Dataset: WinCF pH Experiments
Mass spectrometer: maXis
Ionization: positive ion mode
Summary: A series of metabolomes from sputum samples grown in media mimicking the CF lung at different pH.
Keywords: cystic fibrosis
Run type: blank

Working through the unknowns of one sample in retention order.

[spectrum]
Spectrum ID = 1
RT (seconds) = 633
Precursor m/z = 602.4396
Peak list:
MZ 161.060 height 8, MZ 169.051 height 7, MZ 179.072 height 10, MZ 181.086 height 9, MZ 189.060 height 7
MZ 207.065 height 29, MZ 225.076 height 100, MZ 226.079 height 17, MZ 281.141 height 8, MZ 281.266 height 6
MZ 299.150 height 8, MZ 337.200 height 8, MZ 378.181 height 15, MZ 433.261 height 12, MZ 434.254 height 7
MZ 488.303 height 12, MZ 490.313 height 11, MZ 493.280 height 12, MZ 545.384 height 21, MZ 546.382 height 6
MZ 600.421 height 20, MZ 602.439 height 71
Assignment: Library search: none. Candidate ion formulas, none certain: C36H60NO6+ (78% of fragment height).

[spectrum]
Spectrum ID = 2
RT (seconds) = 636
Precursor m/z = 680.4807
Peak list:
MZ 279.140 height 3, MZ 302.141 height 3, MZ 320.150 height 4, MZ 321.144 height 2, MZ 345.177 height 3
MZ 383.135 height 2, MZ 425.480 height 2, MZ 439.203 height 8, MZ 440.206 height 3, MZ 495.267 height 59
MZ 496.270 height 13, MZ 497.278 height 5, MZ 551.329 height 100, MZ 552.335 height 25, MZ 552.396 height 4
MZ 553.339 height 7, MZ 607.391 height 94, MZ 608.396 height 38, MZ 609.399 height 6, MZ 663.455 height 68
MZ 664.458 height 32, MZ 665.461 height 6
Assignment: [M+NH4]+ of C42H63O4P, probably Tris(2,4-di-tert-butylphenyl)phosphate, CC(C)(C)c1ccc(OP(=O)(Oc2ccc(C(C)(C)C)cc2C(C)(C)C)Oc2ccc(C(C)(C)C)cc2C(C)(C)C)c(C(C)(C)C)c1. Likely class: Organic phosphoric acids and derivatives. Estimated probability 0.80.
Possible structures for C42H63O4P [M+NH4]+ (probability): Tris(2,4-di-tert-butylphenyl)phosphate, CC(C)(C)c1ccc(OP(=O)(Oc2ccc(C(C)(C)C)cc2C(C)(C)C)Oc2ccc(C(C)(C)C)cc2C(C)(C)C)c(C(C)(C)C)c1 0.80; something else 0.20
Annotated peaks: 439.203 = C26H32O4P+; 495.267 = C30H40O4P+; 497.278 = C30H42O4P+; 551.329 = C34H48O4P+; 552.335 = C34H49O4P+•; 607.391 = C38H56O4P+ (loss of C4H11N); 663.455 = C42H64O4P+ (loss of NH3)

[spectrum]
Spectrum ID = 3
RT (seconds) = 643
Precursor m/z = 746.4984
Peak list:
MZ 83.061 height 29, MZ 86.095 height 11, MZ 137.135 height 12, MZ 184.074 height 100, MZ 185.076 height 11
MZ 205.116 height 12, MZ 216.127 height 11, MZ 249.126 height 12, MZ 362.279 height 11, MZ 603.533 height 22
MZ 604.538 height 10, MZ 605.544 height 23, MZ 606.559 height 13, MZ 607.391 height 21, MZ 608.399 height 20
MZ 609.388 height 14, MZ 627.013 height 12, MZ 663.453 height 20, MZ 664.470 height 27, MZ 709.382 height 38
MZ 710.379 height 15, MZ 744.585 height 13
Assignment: Likely the lipid PS 33:2 (C39H72NO10P, [M+H]+).

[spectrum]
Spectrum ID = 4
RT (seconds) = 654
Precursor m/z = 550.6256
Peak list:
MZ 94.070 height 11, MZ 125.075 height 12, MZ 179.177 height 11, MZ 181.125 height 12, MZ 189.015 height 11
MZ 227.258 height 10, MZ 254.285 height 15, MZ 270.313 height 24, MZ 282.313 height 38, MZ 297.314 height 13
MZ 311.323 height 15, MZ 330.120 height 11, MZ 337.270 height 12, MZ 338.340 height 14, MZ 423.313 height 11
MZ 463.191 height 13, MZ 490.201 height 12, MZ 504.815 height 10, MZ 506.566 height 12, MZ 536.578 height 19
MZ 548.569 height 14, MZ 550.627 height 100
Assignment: Ion formula probably C38H80N+. A better scan would help confirm this. Some main peaks are unassigned, so the spectrum may be mixed.

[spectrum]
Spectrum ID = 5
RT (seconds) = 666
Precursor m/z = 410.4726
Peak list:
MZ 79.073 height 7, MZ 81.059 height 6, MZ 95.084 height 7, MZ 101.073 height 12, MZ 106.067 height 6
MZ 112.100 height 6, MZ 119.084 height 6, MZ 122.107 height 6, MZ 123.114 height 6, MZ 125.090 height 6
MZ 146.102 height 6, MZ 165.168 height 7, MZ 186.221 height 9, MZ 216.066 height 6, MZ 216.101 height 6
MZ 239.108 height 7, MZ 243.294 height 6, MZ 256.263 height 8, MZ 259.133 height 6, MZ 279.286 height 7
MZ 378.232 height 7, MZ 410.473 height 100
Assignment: Ion formula probably C28H60N+.

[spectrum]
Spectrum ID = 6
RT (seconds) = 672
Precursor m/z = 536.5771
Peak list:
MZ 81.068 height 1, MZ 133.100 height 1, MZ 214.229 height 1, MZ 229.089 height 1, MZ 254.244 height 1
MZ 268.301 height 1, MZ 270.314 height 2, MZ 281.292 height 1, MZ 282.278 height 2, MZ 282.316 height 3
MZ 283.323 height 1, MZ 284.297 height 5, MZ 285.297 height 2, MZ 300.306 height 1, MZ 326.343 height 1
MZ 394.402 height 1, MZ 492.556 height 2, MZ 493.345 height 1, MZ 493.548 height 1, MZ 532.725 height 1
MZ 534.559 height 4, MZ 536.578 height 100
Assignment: Ion formula probably C36H74NO+.

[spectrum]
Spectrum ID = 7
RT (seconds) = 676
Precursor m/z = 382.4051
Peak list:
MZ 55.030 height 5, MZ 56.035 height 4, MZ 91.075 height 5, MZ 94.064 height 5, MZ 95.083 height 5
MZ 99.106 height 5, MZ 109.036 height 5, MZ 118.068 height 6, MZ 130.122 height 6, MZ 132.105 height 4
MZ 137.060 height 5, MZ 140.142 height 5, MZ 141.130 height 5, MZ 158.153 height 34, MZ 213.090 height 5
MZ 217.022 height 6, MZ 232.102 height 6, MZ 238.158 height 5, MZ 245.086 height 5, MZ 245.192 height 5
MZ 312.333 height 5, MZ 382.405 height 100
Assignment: Ion formula probably C25H52NO+. A better scan would help confirm this.

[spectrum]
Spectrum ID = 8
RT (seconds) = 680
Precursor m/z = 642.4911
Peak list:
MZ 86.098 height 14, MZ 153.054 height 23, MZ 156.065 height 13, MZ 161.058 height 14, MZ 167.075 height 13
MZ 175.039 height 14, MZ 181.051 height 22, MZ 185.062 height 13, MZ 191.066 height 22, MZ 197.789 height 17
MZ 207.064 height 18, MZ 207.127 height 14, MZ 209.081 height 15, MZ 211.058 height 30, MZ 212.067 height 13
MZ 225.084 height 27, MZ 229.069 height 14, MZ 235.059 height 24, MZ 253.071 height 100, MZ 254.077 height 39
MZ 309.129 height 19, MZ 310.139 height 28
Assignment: Ion formula probably C36H68NO8+. A better scan would help confirm this. Estimated probability 0.60.
Annotated peaks: 153.054 = C8H9O3+; 156.065 = C7H10NO3+; 175.039 = C10H7O3+; 181.051 = C12H7NO+•; 207.064 = C11H11O4+; 209.081 = C11H13O4+; 212.067 = C10H12O5+•; 235.059 = C12H11O5+; 253.071 = C12H13O6+; 310.139 = C16H22O6+•
